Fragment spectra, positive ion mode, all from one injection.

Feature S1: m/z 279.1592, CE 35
top (50-100%) at m/z 149.024 [C8H5O3+].
mid (4-15%) at m/z 57.070 [C4H9+] 219.058.
Annotation?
Likely Dibutyl phthalate, CCCCOC(=O)c1ccccc1C(=O)OCCCC or a close isomer (C16H22O4, [M+H]+). Class: Benzene and substituted derivatives. RT = 4.6 min.
Possible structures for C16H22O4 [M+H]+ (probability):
- Dibutyl phthalate, CCCCOC(=O)c1ccccc1C(=O)OCCCC (82%)
- Diisobutyl phthalate, CC(C)COC(=O)c1ccccc1C(=O)OCC(C)C (6%)
- something else (12%)

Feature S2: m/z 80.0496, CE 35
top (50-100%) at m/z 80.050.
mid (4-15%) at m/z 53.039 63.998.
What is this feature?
Best ion formula, uncertain: C5H6N+. RT = 4.6 min

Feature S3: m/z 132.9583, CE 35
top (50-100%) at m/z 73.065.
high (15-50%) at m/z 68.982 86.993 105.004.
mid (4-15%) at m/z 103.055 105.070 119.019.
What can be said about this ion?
No formula scored well. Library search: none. The spectrum may be mixed. RT = 4.7 min

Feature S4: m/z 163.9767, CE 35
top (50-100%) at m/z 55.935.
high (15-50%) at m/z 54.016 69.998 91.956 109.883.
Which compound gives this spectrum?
Reads as inorganic or metal-containing ion. RT = 4.7 min

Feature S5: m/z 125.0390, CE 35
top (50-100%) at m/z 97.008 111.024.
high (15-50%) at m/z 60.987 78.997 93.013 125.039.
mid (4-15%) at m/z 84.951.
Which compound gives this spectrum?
Probably not a sample metabolite as such: aluminium adduct ion, AlC2H10O4+. RT = 4.6 min

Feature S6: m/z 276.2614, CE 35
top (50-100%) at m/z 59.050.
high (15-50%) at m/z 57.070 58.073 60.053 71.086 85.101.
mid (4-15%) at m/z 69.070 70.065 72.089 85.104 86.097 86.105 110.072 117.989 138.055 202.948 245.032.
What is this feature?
By mass alone: 71.086 C5H11+, 70.065 C4H8N+, 59.050 C3H7O+, 57.070 C4H9+. No formula scored well. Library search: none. RT = 4.6 min

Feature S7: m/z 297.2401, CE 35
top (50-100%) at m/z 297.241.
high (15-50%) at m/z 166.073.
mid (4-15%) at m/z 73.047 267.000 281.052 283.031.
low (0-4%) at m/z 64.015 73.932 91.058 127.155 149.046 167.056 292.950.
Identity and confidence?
The ion is C16H34NaO3+. Another ion of the same compound would help confirm this. RT = 4.6 min

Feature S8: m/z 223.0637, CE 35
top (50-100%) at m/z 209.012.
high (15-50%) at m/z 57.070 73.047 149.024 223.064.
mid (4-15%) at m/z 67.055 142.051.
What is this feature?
By mass alone: 67.055 C5H7+, 57.070 C4H9+. No formula scored well. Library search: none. RT = 4.7 min

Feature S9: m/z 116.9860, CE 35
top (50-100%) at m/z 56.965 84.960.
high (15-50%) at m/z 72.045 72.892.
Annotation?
Reads as inorganic or metal-containing ion. This scan alone may not settle the call. RT = 4.6 min

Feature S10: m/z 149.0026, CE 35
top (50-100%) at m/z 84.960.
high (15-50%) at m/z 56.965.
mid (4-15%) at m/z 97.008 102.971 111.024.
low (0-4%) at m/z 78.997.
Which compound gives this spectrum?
Probably not a sample metabolite as such: calcium adduct ion, CaC5H5N2O+. RT = 4.6 min

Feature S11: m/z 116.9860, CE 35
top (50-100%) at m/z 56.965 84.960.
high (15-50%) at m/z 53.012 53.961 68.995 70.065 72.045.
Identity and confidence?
Reads as inorganic or metal-containing ion. RT = 4.7 min

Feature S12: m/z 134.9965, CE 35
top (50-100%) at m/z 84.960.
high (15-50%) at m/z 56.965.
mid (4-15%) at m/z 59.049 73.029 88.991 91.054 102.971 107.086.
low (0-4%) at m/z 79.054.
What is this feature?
Probably not a sample metabolite as such: calcium adduct ion, CaC2H7O4+. The spectrum may be mixed. RT = 4.7 min

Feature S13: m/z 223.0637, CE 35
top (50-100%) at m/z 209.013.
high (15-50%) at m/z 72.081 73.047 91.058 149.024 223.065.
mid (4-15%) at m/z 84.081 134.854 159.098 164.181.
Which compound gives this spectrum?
Reads as metal adduct ion. RT = 4.6 min

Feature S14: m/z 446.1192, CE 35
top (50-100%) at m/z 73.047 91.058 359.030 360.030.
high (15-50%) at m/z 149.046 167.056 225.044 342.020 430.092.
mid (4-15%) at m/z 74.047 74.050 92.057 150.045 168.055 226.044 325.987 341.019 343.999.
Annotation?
Reads as siloxane background ion. RT = 4.6 min

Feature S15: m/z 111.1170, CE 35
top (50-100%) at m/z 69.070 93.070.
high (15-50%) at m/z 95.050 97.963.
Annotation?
The ion is C8H15+. RT = 4.6 min

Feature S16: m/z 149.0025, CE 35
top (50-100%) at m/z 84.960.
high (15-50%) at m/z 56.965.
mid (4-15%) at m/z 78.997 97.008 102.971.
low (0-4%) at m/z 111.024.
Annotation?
Probably not a sample metabolite as such: calcium adduct ion, CaC5H5N2O+. RT = 4.5 min

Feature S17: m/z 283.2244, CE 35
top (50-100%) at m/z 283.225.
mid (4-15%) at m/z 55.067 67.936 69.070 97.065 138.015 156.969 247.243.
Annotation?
The ion is C15H32NaO3+. Another ion of the same compound would help confirm this. RT = 4.6 min

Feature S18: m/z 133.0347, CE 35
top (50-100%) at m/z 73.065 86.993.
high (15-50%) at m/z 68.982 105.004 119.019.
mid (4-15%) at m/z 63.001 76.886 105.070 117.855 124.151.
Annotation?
Probably not a sample metabolite as such: magnesium adduct ion, MgC3H9O4+. The spectrum may be mixed. RT = 4.6 min

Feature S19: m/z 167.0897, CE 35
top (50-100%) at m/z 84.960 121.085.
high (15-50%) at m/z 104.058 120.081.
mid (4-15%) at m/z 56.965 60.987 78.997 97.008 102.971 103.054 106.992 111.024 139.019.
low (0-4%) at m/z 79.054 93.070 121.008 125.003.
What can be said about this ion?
The ion is C9H12NO2+. The selected precursor is its M+1 isotope peak. RT = 4.5 min

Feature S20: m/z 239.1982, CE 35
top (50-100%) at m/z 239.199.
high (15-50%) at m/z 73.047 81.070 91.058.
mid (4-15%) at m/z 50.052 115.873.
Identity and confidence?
The ion is C13H28NaO2+. Another ion of the same compound would help confirm this. RT = 4.5 min

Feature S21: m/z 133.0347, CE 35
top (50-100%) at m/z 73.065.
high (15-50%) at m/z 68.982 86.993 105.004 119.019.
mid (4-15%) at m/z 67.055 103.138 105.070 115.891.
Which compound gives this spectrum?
Probably not a sample metabolite as such: magnesium adduct ion, MgC3H9O4+. The spectrum may be mixed. RT = 4.6 min

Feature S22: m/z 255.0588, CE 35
top (50-100%) at m/z 55.054 [C4H7+] 57.070 [C4H9+] 69.070 [C5H9+] 83.086 [C6H11+] 255.059 [C8H12N2NaO6+ precursor].
high (15-50%) at m/z 71.086 [C5H11+] 93.070 [C7H9+] 224.074 233.211 252.876.
Identity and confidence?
Tentatively CC(NC(=O)C(=O)NC(C)C(=O)O)C(=O)O (C8H12N2O6, [M+Na]+). Another ion of the same compound would help confirm this. The spectrum may be mixed. RT = 4.6 min

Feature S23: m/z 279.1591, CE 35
top (50-100%) at m/z 149.024 [C8H5O3+].
mid (4-15%) at m/z 57.070 [C4H9+] 121.029 [C7H5O2+] 219.058.
low (0-4%) at m/z 201.047.
Best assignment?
Likely Dibutyl phthalate, CCCCOC(=O)c1ccccc1C(=O)OCCCC or a close isomer (C16H22O4, [M+H]+). RT = 4.7 min.
Possible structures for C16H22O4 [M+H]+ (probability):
- Dibutyl phthalate, CCCCOC(=O)c1ccccc1C(=O)OCCCC (82%)
- Diisobutyl phthalate, CC(C)COC(=O)c1ccccc1C(=O)OCC(C)C (6%)
- something else (12%)

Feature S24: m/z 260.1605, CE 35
top (50-100%) at m/z 84.045 [C4H6NO+] 86.097 [C5H12N+] 242.151 [C11H20N3O3+].
high (15-50%) at m/z 192.931 244.818 255.205.
What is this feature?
Best ion formula, uncertain: C11H22N3O4+. Class: Carboxylic acids and derivatives. RT = 4.6 min.
Possible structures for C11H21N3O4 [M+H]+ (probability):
- leucyl-glutamine, CC(C)CC(N)C(=O)NC(CCC(N)=O)C(=O)O (7%)
- CCC(C)C(NC(=O)C(CCO)NC=O)C(N)=O (in silico) (6%)
- CC(C)CC(NC(=O)C(NC=O)C(C)O)C(N)=O (in silico) (4%)
- something else (83%)

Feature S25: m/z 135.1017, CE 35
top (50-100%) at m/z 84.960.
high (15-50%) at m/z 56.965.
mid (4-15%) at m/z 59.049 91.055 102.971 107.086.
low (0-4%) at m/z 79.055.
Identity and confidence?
Best ion formula, uncertain: C6H15O3+. Much of the strong signal is not assigned to this ion. The spectrum may be mixed. RT = 4.6 min

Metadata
Species: Vibrio cholerae
Acquired on: Thermo Fusion Orbitrap
Run details: material: bacterial cells; method: rp pos; strain: N16961 background; factor: mutanat; sample source: Bacterial origin
Title: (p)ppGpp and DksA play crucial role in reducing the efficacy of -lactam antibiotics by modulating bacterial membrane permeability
